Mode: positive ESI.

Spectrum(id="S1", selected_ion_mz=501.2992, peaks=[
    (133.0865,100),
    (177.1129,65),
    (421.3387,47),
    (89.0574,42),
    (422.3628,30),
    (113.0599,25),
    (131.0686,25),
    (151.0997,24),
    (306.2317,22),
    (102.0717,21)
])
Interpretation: Fragments with one fitting formula: 133.0865 C6H13O3+. Often a marker: 133.0865 (polyethylene glycol unit); isomers are possible. No formula scored well. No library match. It comes off at 6.5 min.

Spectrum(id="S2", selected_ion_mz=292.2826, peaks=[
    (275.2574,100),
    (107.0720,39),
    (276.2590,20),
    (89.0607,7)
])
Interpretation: C16H38NO3+; most likely C16H34O3 as [M+NH4]+. No structure assigned. A better scan would help confirm this. It comes off at 6.7 min.
Ranked candidates for C16H34O3 [M+NH4]+: 2-(2-dodecoxyethoxy)ethanol, CCCCCCCCCCCCOCCOCCO 0.38; 2-[2-(10-methylundecoxy)ethoxy]ethanol, CC(C)CCCCCCCCCOCCOCCO 0.03; something else 0.59
Peak assignments: 275.2574: C16H35O3+ (loss of NH3)

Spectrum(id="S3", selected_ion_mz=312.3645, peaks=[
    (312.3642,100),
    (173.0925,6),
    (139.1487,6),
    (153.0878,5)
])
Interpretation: Tentative composition C21H46N+. A better scan would help confirm this. It comes off at 6.7 min.

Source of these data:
Organism: Homo sapiens
Acquired on: maXis
Study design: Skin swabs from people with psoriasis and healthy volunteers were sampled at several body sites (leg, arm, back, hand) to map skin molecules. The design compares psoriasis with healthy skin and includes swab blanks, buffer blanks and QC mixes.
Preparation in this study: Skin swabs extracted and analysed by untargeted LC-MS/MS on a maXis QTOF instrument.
Sample metadata: clinical group: psoriasis; material: skin swab
Data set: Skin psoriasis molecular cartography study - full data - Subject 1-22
